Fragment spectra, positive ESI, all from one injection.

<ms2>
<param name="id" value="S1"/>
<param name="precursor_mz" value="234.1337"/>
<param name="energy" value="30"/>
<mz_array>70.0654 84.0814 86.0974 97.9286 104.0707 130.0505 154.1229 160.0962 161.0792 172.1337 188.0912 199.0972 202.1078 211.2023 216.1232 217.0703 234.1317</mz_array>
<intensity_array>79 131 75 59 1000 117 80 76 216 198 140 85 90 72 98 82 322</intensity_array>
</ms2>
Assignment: Likely Hopantenic acid, CC(C)(CO)C(O)C(=O)NCCCC(=O)O (C10H19NO5, [M+H]+). Observed at 349 s.
Fragment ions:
m/z 70.0654 C4H8N+
m/z 84.0814 C5H10N+
m/z 86.0974 C5H12N+
m/z 104.0707 C4H10NO2+
m/z 130.0505 C5H8NO3+
m/z 154.1229 C9H16NO+ (loss of CH4O4)
m/z 160.0962 C7H14NO3+ (loss of C3H6O2)
m/z 172.1337 C9H18NO2+ (loss of CH2O3)
m/z 188.0912 C8H14NO4+ (loss of C2H6O)
m/z 199.0972 C10H15O4+ (loss of H2O + NH3)
m/z 202.1078 C9H16NO4+ (loss of CH4O)
m/z 216.1232 C10H18NO4+ (loss of H2O)
m/z 234.1317 precursor
Structure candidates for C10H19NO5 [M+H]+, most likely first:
Hopantenic acid, CC(C)(CO)C(O)C(=O)NCCCC(=O)O (0.87)
something else (0.13)

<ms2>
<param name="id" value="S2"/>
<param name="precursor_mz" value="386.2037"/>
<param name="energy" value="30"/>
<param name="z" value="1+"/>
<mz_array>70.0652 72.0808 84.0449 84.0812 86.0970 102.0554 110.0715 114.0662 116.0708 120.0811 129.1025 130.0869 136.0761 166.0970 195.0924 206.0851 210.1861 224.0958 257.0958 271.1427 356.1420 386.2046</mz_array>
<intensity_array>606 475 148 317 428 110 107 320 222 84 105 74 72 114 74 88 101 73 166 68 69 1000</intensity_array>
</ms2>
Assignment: Best ion formula, uncertain: C16H28N5O6+. This spectrum alone may not be enough to confirm it. Observed at 350 s.
Fragment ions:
m/z 70.0652 C4H8N+
m/z 72.0808 C4H10N+
m/z 84.0449 C4H6NO+
m/z 84.0812 C5H10N+
m/z 86.0970 C5H12N+
m/z 102.0554 C4H8NO2+
m/z 110.0715 C5H8N3+
m/z 114.0662 C4H8N3O+
m/z 116.0708 C5H10NO2+
m/z 120.0811 C8H10N+
m/z 129.1025 C6H13N2O+
m/z 130.0869 C6H12NO2+
m/z 136.0761 C8H10NO+
m/z 166.0970 C8H12N3O+
m/z 195.0924 C13H11N2+
m/z 210.1861 C13H24NO+
m/z 386.2046 precursor
Structure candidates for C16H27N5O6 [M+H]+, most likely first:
CC(N)C(=O)NC(C)C(=O)NCC(=O)N1CCCC1C(=O)NC(C)C(=O)O (in silico) (0.11)
something else (0.89)

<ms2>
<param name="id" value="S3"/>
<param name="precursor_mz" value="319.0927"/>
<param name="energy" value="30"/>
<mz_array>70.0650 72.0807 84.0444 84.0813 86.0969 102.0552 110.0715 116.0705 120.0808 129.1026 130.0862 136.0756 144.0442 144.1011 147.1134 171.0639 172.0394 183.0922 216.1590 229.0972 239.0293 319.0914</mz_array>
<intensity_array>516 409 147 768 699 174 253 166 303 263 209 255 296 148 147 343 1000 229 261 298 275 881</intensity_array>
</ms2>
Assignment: Ion C15H15N2O6+, likely [M+H]+ of C15H14N2O6; structure open. Class: Carboxylic acids and derivatives. This scan alone may not settle the call. Observed at 350 s.
Fragment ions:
m/z 70.0650 C4H8N+
m/z 84.0444 C4H6NO+
m/z 84.0813 C5H10N+
m/z 102.0552 C4H8NO2+
m/z 116.0705 C5H10NO2+
m/z 120.0808 C8H10N+
m/z 136.0756 C8H10NO+
m/z 144.0442 C9H6NO+
m/z 172.0394 C10H6NO2+
m/z 183.0922 C12H11N2+
m/z 229.0972 C13H13N2O2+ (loss of C2H2O4)
m/z 239.0293 C9H7N2O6+ (loss of C6H8)
m/z 319.0914 precursor
Structure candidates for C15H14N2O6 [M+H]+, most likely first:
N#CC(=Cc1ccc(O)cc1)C(=O)NC(CCC(=O)O)C(=O)O (in silico) (0.11)
O=C(O)CCC(NC(=O)c1cc(=O)[nH]c2ccccc12)C(=O)O (in silico) (0.06)
something else (0.83)

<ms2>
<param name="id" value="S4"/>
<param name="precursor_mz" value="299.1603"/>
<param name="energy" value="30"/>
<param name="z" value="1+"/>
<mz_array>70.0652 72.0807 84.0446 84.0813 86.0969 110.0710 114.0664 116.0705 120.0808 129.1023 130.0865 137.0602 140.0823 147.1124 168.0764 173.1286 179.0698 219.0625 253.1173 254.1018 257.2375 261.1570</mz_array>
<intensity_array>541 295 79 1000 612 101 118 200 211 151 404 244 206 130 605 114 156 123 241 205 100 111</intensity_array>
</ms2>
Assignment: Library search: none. No confident formula. Losses from the precursor: C2H7N to 254.1018. Low-mass fragments fit 173.1286 C8H17N2O2+, 140.0823 C6H10N3O+, 137.0602 C8H9O2+, 130.0865 C6H12NO2+, 129.1023 C6H13N2O+, 120.0808 C8H10N+, 116.0705 C5H10NO2+, 114.0664 C4H8N3O+, 110.0710 C5H8N3+, 86.0969 C5H12N+, 84.0813 C5H10N+, 84.0446 C4H6NO+, 72.0807 C4H10N+, 70.0652 C4H8N+. Observed at 352 s.

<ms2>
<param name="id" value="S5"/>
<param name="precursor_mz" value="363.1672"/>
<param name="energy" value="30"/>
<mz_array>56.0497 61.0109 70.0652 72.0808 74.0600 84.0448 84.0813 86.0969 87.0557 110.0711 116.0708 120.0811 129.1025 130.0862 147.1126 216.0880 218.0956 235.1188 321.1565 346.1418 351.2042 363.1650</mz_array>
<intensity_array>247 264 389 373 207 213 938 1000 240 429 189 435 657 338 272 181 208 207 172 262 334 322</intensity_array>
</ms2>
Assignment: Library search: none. Formula candidates: C17H23N4O5+ 0.31. Low-mass fragments fit 147.1126 C6H15N2O2+, 130.0862 C6H12NO2+, 129.1025 C6H13N2O+, 120.0811 C8H10N+, 116.0708 C5H10NO2+, 110.0711 C5H8N3+, 87.0557 C3H7N2O+, 86.0969 C5H12N+, 84.0813 C5H10N+, 84.0448 C4H6NO+, 74.0600 C3H8NO+, 72.0808 C4H10N+, 70.0652 C4H8N+, 56.0497 C3H6N+. The spectrum may be mixed. Observed at 352 s.

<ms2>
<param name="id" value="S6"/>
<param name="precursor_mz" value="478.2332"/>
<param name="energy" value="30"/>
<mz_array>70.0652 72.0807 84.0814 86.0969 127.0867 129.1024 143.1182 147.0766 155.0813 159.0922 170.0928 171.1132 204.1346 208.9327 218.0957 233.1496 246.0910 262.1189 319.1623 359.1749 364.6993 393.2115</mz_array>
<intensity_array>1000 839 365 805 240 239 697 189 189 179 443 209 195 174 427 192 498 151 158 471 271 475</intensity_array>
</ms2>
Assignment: Ion C19H36N5O7S+, likely [M+H]+ of C19H35N5O7S; structure open. This scan alone may not settle the call. The spectrum may be mixed. Observed at 353 s.
Fragment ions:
m/z 70.0652 C4H8N+
m/z 72.0807 C4H10N+
m/z 84.0814 C5H10N+
m/z 86.0969 C5H12N+
m/z 127.0867 C6H11N2O+
m/z 129.1024 C6H13N2O+
m/z 143.1182 C7H15N2O+
m/z 147.0766 C5H11N2O3+
m/z 155.0813 C7H11N2O2+
m/z 159.0922 C10H11N2+
m/z 170.0928 C7H12N3O2+
m/z 171.1132 C8H15N2O2+
m/z 204.1346 C8H18N3O3+
m/z 233.1496 C10H21N2O4+
m/z 262.1189 C13H16N3O3+
m/z 319.1623 C12H23N4O6+
m/z 359.1749 C15H27N4O4S+

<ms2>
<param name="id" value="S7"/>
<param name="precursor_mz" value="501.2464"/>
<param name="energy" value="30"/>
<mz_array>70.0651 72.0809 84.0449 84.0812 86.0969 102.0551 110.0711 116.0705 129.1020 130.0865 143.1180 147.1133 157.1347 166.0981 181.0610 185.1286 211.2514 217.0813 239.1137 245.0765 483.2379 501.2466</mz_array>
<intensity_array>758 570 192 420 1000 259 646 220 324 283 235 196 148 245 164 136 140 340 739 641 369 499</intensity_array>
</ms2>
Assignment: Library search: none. No confident formula. Low-mass fragments fit 166.0981 C8H12N3O+, 147.1133 C6H15N2O2+, 143.1180 C7H15N2O+, 130.0865 C6H12NO2+, 129.1020 C6H13N2O+, 116.0705 C5H10NO2+, 110.0711 C5H8N3+, 102.0551 C4H8NO2+, 86.0969 C5H12N+, 84.0812 C5H10N+, 84.0449 C4H6NO+, 72.0809 C4H10N+, 70.0651 C4H8N+. The spectrum may be mixed. Observed at 354 s.

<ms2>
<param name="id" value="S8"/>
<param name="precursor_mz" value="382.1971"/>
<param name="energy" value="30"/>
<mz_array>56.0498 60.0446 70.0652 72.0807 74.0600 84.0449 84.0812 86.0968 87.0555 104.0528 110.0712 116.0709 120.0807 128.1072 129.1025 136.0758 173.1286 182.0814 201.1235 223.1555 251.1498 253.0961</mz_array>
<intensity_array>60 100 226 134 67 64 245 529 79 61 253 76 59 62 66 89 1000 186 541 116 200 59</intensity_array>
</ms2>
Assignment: Ion C18H28N3O6+, likely [M+H]+ of C18H27N3O6; structure open. Observed at 357 s.
Fragment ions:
m/z 56.0498 C3H6N+
m/z 60.0446 C2H6NO+
m/z 70.0652 C4H8N+
m/z 72.0807 C4H10N+
m/z 74.0600 C3H8NO+
m/z 84.0449 C4H6NO+
m/z 84.0812 C5H10N+
m/z 86.0968 C5H12N+
m/z 87.0555 C3H7N2O+
m/z 110.0712 C5H8N3+
m/z 116.0709 C5H10NO2+
m/z 120.0807 C8H10N+
m/z 128.1072 C7H14NO+
m/z 129.1025 C6H13N2O+
m/z 136.0758 C8H10NO+
m/z 173.1286 C8H17N2O2+
m/z 182.0814 C9H12NO3+
m/z 201.1235 C9H17N2O3+
m/z 251.1498 C11H23O6+
Structure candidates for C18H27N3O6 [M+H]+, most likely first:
Ser-Leu-Tyr, CC(C)CC(NC(=O)C(N)CO)C(=O)NC(Cc1ccc(O)cc1)C(=O)O (0.30)
Ser-Ile-Tyr, CCC(C)C(NC(=O)C(N)CO)C(=O)NC(Cc1ccc(O)cc1)C(=O)O (0.12)
something else (0.58)

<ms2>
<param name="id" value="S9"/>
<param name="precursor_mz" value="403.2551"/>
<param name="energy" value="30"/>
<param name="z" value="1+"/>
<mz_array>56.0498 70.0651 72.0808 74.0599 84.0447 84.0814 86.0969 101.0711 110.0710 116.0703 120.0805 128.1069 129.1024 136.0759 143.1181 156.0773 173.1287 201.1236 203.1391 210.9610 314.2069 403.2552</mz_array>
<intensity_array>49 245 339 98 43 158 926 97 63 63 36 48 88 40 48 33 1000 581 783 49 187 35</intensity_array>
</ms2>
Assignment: Ion C18H35N4O6+, likely [M+H]+ of C18H34N4O6; structure open. Observed at 358 s.
Fragment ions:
m/z 56.0498 C3H6N+
m/z 70.0651 C4H8N+
m/z 72.0808 C4H10N+
m/z 74.0599 C3H8NO+
m/z 84.0447 C4H6NO+
m/z 84.0814 C5H10N+
m/z 86.0969 C5H12N+
m/z 101.0711 C4H9N2O+
m/z 110.0710 C5H8N3+
m/z 116.0703 C5H10NO2+
m/z 128.1069 C7H14NO+
m/z 129.1024 C6H13N2O+
m/z 136.0759 C8H10NO+
m/z 143.1181 C7H15N2O+
m/z 173.1287 C8H17N2O2+
m/z 201.1236 C9H17N2O3+
m/z 203.1391 C9H19N2O3+
m/z 314.2069 C15H28N3O4+ (loss of C3H7NO2)
m/z 403.2552 precursor

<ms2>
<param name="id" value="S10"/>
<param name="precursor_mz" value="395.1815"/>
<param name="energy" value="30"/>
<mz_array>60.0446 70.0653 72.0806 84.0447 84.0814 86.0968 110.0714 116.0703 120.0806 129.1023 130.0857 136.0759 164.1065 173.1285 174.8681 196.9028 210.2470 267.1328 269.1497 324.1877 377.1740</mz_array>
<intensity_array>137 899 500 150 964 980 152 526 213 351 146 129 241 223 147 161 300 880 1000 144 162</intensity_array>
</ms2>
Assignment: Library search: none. No confident formula. Low-mass fragments fit 173.1285 C8H17N2O2+, 136.0759 C8H10NO+, 129.1023 C6H13N2O+, 120.0806 C8H10N+, 116.0703 C5H10NO2+, 110.0714 C5H8N3+, 86.0968 C5H12N+, 84.0447 C4H6NO+, 72.0806 C4H10N+, 70.0653 C4H8N+, 60.0446 C2H6NO+. Observed at 359 s.

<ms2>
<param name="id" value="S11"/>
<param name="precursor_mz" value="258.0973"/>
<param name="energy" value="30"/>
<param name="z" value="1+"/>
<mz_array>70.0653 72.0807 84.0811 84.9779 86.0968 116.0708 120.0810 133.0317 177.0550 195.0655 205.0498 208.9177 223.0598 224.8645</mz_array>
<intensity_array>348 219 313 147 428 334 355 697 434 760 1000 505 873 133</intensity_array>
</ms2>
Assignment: Best ion formula, uncertain: C11H16NO6+. Observed at 359 s.
Fragment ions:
m/z 177.0550 C10H9O3+ (loss of CH7NO3)
m/z 195.0655 C10H11O4+ (loss of CH5NO2)
m/z 205.0498 C11H9O4+ (loss of 2 H2O + NH3)
m/z 223.0598 C11H11O5+ (loss of H2O + NH3)

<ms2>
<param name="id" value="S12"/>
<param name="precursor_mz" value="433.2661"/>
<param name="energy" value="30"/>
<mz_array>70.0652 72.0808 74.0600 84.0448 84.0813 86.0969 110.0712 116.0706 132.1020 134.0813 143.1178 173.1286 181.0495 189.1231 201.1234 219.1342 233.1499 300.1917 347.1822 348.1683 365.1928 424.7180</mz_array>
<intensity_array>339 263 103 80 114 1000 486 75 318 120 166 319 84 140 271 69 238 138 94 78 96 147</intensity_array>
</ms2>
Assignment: Best ion formula, uncertain: C19H37N4O7+. The spectrum may be mixed. Observed at 359 s.
Fragment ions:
m/z 70.0652 C4H8N+
m/z 72.0808 C4H10N+
m/z 74.0600 C3H8NO+
m/z 84.0448 C4H6NO+
m/z 84.0813 C5H10N+
m/z 86.0969 C5H12N+
m/z 110.0712 C5H8N3+
m/z 116.0706 C5H10NO2+
m/z 132.1020 C6H14NO2+
m/z 134.0813 C5H12NO3+
m/z 143.1178 C7H15N2O+
m/z 173.1286 C8H17N2O2+
m/z 181.0495 C9H9O4+
m/z 189.1231 C8H17N2O3+
m/z 201.1234 C9H17N2O3+
m/z 219.1342 C9H19N2O4+
m/z 233.1499 C10H21N2O4+
m/z 300.1917 C14H26N3O4+
m/z 347.1822 C15H27N2O7+ (loss of C4H10N2)

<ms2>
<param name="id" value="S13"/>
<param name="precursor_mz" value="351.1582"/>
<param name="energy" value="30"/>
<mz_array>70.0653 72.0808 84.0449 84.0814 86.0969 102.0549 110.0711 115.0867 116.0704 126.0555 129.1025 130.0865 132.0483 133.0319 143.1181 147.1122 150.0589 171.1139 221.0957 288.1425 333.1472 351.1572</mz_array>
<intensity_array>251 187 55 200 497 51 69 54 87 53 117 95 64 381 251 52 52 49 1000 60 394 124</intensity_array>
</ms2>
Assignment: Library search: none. Formula candidates: C14H27N2O6S+ 0.85; C17H24ClN4O2+ 0.11. The first would be C14H26N2O6S as [M+H]+. If C14H27N2O6S+: fragment formulas: 333.1472 C14H25N2O5S+, 221.0957 C8H17N2O3S+, 171.1139 C8H15N2O2+, 150.0589 C5H12NO2S+, 147.1122 C6H15N2O2+, 143.1181 C7H15N2O+, 133.0319 C5H9O2S+, 132.0483 C5H10NOS+, 130.0865 C6H12NO2+, 129.1025 C6H13N2O+, 126.0555 C6H8NO2+, 116.0704 C5H10NO2+, 115.0867 C5H11N2O+, 102.0549 C4H8NO2+, 86.0969 C5H12N+, 84.0814 C5H10N+, 84.0449 C4H6NO+, 72.0808 C4H10N+, 70.0653 C4H8N+. Losses from the precursor: H2O to 333.1472. Observed at 363 s.

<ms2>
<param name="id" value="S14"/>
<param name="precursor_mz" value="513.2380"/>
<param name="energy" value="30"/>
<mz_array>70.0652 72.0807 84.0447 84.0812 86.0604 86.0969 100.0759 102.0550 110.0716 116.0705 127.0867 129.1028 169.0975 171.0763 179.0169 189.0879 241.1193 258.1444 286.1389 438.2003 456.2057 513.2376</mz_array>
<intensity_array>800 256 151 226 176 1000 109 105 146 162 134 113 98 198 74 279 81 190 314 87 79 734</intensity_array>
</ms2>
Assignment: Best ion formula, uncertain: C23H37N4O7S+. This spectrum alone may not be enough to confirm it. The spectrum may be mixed. Observed at 364 s.
Fragment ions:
m/z 70.0652 C4H8N+
m/z 72.0807 C4H10N+
m/z 84.0447 C4H6NO+
m/z 84.0812 C5H10N+
m/z 86.0604 C4H8NO+
m/z 86.0969 C5H12N+
m/z 100.0759 C5H10NO+
m/z 102.0550 C4H8NO2+
m/z 110.0716 C5H8N3+
m/z 116.0705 C5H10NO2+
m/z 127.0867 C6H11N2O+
m/z 129.1028 C6H13N2O+
m/z 169.0975 C8H13N2O2+
m/z 171.0763 C7H11N2O3+
m/z 179.0169 C9H7O2S+
m/z 189.0879 C7H13N2O4+
m/z 241.1193 C11H17N2O4+
m/z 258.1444 C11H20N3O4+
m/z 286.1389 C18H22OS+•
m/z 456.2057 C22H34NO7S+ (loss of CH3N3)
m/z 513.2376 precursor

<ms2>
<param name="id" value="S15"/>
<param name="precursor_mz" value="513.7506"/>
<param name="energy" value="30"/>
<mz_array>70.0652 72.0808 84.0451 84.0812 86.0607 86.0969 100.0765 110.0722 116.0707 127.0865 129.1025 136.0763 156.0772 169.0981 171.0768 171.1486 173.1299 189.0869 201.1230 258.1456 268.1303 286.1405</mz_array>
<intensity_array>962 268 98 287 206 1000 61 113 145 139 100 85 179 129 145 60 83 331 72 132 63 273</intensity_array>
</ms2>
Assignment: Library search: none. No confident formula. Low-mass fragments fit 171.0768 C7H11N2O3+, 156.0772 C6H10N3O2+, 136.0763 C8H10NO+, 129.1025 C6H13N2O+, 127.0865 C6H11N2O+, 116.0707 C5H10NO2+, 86.0969 C5H12N+, 84.0812 C5H10N+, 72.0808 C4H10N+, 70.0652 C4H8N+. The spectrum may be mixed. Observed at 364 s.

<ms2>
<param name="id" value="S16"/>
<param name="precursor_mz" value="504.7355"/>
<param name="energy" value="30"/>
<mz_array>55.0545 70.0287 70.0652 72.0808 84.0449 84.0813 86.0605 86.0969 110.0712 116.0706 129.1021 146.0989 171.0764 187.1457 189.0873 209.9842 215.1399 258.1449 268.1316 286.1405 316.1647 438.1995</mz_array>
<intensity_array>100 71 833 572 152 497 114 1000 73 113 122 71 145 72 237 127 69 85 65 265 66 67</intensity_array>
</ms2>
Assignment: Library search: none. No confident formula. Low-mass fragments fit 171.0764 C7H11N2O3+, 129.1021 C6H13N2O+, 116.0706 C5H10NO2+, 110.0712 C5H8N3+, 86.0969 C5H12N+, 86.0605 C4H8NO+, 84.0813 C5H10N+, 84.0449 C4H6NO+, 72.0808 C4H10N+, 70.0652 C4H8N+, 70.0287 C3H4NO+, 55.0545 C4H7+. The spectrum may be mixed. Observed at 367 s.

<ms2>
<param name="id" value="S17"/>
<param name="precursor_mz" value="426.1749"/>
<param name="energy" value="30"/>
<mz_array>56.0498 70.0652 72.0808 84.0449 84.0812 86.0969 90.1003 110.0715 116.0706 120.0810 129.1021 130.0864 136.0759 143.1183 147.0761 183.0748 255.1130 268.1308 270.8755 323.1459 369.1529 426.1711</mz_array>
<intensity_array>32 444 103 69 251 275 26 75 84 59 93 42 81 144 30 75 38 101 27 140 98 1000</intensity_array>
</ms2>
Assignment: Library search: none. No confident formula. Low-mass fragments fit 147.0761 C5H11N2O3+, 143.1183 C7H15N2O+, 136.0759 C8H10NO+, 130.0864 C6H12NO2+, 129.1021 C6H13N2O+, 120.0810 C8H10N+, 116.0706 C5H10NO2+, 110.0715 C5H8N3+, 86.0969 C5H12N+, 84.0812 C5H10N+, 84.0449 C4H6NO+, 72.0808 C4H10N+, 70.0652 C4H8N+, 56.0498 C3H6N+. Observed at 367 s.

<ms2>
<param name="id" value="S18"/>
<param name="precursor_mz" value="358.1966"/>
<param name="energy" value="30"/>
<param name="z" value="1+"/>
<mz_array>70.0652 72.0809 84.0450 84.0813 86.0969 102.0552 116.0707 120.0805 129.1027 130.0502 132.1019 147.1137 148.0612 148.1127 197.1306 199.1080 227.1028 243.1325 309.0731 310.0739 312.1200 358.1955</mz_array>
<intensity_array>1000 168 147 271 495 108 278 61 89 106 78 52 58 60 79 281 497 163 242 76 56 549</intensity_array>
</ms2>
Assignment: Tentatively Ile-Glu-Pro, CCC(C)C(N)C(=O)NC(CCC(=O)O)C(=O)N1CCCC1C(=O)O or a related isomer (C16H27N3O6, [M+H]+). Observed at 369 s.
Fragment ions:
m/z 70.0652 C4H8N+
m/z 72.0809 C4H10N+
m/z 84.0450 C4H6NO+
m/z 84.0813 C5H10N+
m/z 86.0969 C5H12N+
m/z 102.0552 C4H8NO2+
m/z 116.0707 C5H10NO2+
m/z 120.0805 C8H10N+
m/z 129.1027 C6H13N2O+
m/z 130.0502 C5H8NO3+
m/z 132.1019 C6H14NO2+
m/z 147.1137 C6H15N2O2+
m/z 148.0612 C5H10NO4+
m/z 148.1127 C10H14N+
m/z 199.1080 C9H15N2O3+
m/z 227.1028 C10H15N2O4+
m/z 358.1955 precursor
Structure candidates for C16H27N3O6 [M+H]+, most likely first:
Glu-Leu-Pro, CC(C)CC(NC(=O)C(N)CCC(=O)O)C(=O)N1CCCC1C(=O)O (0.09)
Ile-Glu-Pro, CCC(C)C(N)C(=O)NC(CCC(=O)O)C(=O)N1CCCC1C(=O)O (0.05)
Leu-Glu-Pro, CC(C)CC(N)C(=O)NC(CCC(=O)O)C(=O)N1CCCC1C(=O)O (0.04)
Glu-Ile-Pro, CCC(C)C(NC(=O)C(N)CCC(=O)O)C(=O)N1CCCC1C(=O)O (0.03)
something else (0.79)

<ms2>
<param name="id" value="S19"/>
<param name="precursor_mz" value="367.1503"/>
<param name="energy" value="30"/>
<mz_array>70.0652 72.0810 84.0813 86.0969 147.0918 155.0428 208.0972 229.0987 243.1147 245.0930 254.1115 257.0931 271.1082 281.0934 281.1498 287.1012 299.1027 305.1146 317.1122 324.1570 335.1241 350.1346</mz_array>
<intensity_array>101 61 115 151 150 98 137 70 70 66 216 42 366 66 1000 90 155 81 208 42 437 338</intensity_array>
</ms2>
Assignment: Best ion formula, uncertain: C17H23N2O7+. Observed at 370 s.
Fragment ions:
m/z 70.0652 C4H8N+
m/z 72.0810 C4H10N+
m/z 84.0813 C5H10N+
m/z 86.0969 C5H12N+
m/z 147.0918 C9H11N2+
m/z 208.0972 C11H14NO3+
m/z 245.0930 C13H13N2O3+
m/z 257.0931 C14H13N2O3+
m/z 271.1082 C15H15N2O3+ (loss of C2H8O4)
m/z 281.0934 C16H13N2O3+ (loss of CH10O4)
m/z 281.1498 C14H21N2O4+ (loss of C3H2O3)
m/z 299.1027 C16H15N2O4+ (loss of CH8O3)
m/z 335.1241 C16H19N2O6+ (loss of CH4O)

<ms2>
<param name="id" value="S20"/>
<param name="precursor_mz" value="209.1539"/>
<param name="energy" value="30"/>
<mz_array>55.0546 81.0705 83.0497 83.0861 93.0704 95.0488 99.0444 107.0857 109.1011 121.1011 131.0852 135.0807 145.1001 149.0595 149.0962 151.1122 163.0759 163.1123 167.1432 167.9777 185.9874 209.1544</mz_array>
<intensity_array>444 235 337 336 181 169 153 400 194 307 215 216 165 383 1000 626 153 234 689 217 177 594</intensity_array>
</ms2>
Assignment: Ion C13H21O2+, likely [M+H]+ of C13H20O2; structure open. Observed at 373 s.
Fragment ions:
m/z 55.0546 C4H7+
m/z 81.0705 C6H9+
m/z 83.0497 C5H7O+
m/z 83.0861 C6H11+
m/z 93.0704 C7H9+
m/z 95.0488 C6H7O+
m/z 99.0444 C5H7O2+
m/z 107.0857 C8H11+
m/z 109.1011 C8H13+
m/z 121.1011 C9H13+ (loss of C4H8O2)
m/z 131.0852 C10H11+ (loss of C3H10O2)
m/z 135.0807 C9H11O+ (loss of C4H10O)
m/z 149.0962 C10H13O+ (loss of C3H8O)
m/z 151.1122 C10H15O+ (loss of C3H6O)
m/z 163.1123 C11H15O+ (loss of C2H6O)
m/z 167.1432 C11H19O+ (loss of C2H2O)
m/z 209.1544 precursor
Structure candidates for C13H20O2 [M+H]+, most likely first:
hydroxy-beta-ionone, CC(=O)C=CC1=C(C)CC(O)CC1(C)C (0.14)
something else (0.86)

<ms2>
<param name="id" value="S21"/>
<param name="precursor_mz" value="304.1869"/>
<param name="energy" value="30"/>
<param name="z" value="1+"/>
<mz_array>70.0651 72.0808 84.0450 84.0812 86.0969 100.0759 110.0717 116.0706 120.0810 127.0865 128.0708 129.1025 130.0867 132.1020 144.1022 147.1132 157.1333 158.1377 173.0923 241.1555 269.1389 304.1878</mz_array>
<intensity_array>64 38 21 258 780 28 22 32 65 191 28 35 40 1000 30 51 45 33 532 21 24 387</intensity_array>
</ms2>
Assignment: Best ion formula, uncertain: C13H26N3O5+. Observed at 374 s.
Fragment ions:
m/z 70.0651 C4H8N+
m/z 84.0812 C5H10N+
m/z 86.0969 C5H12N+
m/z 120.0810 C8H10N+
m/z 127.0865 C6H11N2O+
m/z 130.0867 C6H12NO2+
m/z 132.1020 C6H14NO2+
m/z 147.1132 C6H15N2O2+
m/z 157.1333 C8H17N2O+
m/z 173.0923 C7H13N2O3+
m/z 304.1878 precursor

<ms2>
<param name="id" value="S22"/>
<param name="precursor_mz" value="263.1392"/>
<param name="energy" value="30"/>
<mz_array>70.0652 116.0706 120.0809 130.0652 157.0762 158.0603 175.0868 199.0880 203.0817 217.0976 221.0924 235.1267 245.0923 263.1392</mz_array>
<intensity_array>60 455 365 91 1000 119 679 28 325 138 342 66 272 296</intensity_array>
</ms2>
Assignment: Best ion formula, uncertain: C14H19N2O3+. The spectrum may be mixed. Observed at 374 s.
Fragment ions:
m/z 70.0652 C4H8N+
m/z 116.0706 C5H10NO2+
m/z 120.0809 C8H10N+
m/z 130.0652 C9H8N+
m/z 157.0762 C10H9N2+
m/z 158.0603 C10H8NO+
m/z 175.0868 C10H11N2O+ (loss of C4H8O2)
m/z 203.0817 C11H11N2O2+ (loss of C3H8O)
m/z 217.0976 C12H13N2O2+ (loss of C2H6O)
m/z 221.0924 C11H13N2O3+ (loss of C3H6)
m/z 263.1392 precursor

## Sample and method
MS platform: Thermo Q Exactive Orbitrap
Run type: pooled QC
This injection: chromatography: Reversed phase; Thermo Hypersil GOLD aQ (100 x 2.1mm,1.9um); material: Feces
Dataset: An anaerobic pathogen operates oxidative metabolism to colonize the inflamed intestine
